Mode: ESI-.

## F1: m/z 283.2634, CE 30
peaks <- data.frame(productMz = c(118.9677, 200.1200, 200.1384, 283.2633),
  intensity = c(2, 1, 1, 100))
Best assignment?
The ion is C18H35O2-. A better scan would help confirm this. Elutes at 11.7 min.

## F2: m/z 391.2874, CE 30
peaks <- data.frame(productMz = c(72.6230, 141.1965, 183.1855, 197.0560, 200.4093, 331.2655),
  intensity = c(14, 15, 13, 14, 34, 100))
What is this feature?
Tentative composition C24H39O4-. A better scan would help confirm this. Elutes at 11.8 min.

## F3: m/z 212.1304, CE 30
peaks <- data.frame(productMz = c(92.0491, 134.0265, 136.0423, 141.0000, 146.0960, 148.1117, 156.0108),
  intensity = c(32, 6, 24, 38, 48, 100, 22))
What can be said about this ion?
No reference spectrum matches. Formula: undetermined. Neutral losses: CH2O2 + H2O to 148.1117. The spectrum may be mixed. Elutes at 11.8 min.

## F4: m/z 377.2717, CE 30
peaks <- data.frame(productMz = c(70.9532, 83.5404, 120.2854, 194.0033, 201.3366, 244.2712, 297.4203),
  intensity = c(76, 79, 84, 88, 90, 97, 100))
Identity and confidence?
Tentative composition C23H37O4-. Some main peaks are unassigned, so the spectrum may be mixed. Elutes at 11.8 min.

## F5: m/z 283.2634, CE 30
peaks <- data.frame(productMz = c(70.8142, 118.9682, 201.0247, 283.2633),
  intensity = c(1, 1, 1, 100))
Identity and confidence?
Tentative composition C18H35O2-. Elutes at 11.8 min.

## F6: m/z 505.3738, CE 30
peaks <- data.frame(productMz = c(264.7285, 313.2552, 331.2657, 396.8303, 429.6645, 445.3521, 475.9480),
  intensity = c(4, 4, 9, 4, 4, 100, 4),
  annotation = c(NA, NA, NA, NA, NA, "C25H49O6-", NA))
Annotation?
The ion is C27H53O8-. A better scan would help confirm this. Estimated probability 0.91. Elutes at 11.8 min.

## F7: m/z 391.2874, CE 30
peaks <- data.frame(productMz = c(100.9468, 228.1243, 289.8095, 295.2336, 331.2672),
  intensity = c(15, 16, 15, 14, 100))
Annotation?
Tentative composition C24H39O4-. Elutes at 11.8 min.

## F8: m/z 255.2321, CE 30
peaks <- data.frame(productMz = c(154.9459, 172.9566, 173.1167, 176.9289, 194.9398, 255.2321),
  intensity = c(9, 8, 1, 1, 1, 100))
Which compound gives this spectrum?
Tentative composition C16H31O2-. Elutes at 11.8 min.

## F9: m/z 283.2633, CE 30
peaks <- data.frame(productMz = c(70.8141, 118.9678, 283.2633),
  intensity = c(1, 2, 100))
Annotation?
The ion is C18H35O2-. A better scan would help confirm this. Elutes at 11.8 min.

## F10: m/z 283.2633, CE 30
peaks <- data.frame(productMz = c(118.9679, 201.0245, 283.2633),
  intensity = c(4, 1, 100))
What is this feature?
Tentative composition C18H35O2-. Elutes at 11.9 min.

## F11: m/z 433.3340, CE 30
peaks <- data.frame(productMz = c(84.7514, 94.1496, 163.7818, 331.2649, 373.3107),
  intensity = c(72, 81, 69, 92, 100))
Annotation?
Tentative composition C27H45O4-. A better scan would help confirm this. Some main peaks are unassigned, so the spectrum may be mixed. Elutes at 12.0 min.

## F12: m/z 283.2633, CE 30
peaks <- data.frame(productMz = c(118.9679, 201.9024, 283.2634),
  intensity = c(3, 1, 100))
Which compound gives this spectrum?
The ion is C18H35O2-. A better scan would help confirm this. Elutes at 12.0 min.

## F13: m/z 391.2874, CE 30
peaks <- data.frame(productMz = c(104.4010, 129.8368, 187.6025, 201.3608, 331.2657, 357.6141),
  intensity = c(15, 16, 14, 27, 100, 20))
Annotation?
Tentative composition C24H39O4-. A better scan would help confirm this. Elutes at 12.1 min.

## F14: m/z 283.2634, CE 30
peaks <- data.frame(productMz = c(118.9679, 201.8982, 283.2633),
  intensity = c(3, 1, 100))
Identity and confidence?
The ion is C18H35O2-. A better scan would help confirm this. Elutes at 12.1 min.

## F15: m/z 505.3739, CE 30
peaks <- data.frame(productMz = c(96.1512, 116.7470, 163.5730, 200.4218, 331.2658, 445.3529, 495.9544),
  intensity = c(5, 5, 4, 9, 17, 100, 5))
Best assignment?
Tentative composition C27H53O8-. A better scan would help confirm this. Elutes at 12.1 min.

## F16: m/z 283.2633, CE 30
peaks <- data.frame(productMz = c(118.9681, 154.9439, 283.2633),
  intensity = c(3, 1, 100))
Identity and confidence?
Tentative composition C18H35O2-. Elutes at 12.1 min.

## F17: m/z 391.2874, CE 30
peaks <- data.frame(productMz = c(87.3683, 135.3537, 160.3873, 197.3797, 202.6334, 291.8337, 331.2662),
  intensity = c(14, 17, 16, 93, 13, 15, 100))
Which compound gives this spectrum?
Tentative composition C24H39O4-. A better scan would help confirm this. Some main peaks are unassigned, so the spectrum may be mixed. Elutes at 12.1 min.

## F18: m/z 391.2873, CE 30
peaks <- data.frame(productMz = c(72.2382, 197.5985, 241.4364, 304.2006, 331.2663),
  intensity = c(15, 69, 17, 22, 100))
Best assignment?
Tentative composition C24H39O4-. A better scan would help confirm this. Elutes at 12.2 min.

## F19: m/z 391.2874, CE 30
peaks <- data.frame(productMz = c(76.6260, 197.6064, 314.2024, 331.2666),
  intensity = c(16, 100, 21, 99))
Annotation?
Tentative composition C24H39O4-. A better scan would help confirm this. Some main peaks are unassigned, so the spectrum may be mixed. Elutes at 12.2 min.

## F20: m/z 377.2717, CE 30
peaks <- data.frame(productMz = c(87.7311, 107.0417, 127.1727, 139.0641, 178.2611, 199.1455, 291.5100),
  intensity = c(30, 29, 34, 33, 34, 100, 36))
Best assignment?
Tentative composition C23H37O4-. Some main peaks are unassigned, so the spectrum may be mixed. Elutes at 12.2 min.

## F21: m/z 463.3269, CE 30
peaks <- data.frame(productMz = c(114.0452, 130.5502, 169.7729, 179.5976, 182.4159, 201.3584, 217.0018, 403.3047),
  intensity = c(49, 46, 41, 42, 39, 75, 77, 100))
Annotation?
Tentative composition C24H47O8-. A better scan would help confirm this. Some main peaks are unassigned, so the spectrum may be mixed. Elutes at 12.2 min.

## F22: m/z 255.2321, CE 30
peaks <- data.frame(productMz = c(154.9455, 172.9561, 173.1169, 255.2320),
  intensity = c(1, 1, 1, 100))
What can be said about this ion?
Tentative composition C16H31O2-. Elutes at 12.2 min.

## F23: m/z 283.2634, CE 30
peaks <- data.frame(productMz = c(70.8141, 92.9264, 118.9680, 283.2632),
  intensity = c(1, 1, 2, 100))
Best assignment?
The ion is C18H35O2-. Elutes at 12.2 min.

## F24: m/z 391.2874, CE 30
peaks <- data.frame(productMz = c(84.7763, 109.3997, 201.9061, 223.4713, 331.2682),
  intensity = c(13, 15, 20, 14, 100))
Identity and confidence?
Tentative composition C24H39O4-. A better scan would help confirm this. Some main peaks are unassigned, so the spectrum may be mixed. Elutes at 12.3 min.

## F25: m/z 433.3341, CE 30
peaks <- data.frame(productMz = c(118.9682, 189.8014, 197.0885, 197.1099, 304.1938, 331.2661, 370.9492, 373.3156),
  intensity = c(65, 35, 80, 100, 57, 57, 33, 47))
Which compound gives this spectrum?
Tentative composition C27H45O4-. A better scan would help confirm this. Some main peaks are unassigned, so the spectrum may be mixed. Elutes at 12.3 min.

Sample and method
Species: Homo sapiens
MS platform: Thermo Q Exactive Plus Orbitrap
Material: jejunum lumen supernatant
Time: time point 2
Method: CSH, negative mode
Run details: factor: Time point 2
Study: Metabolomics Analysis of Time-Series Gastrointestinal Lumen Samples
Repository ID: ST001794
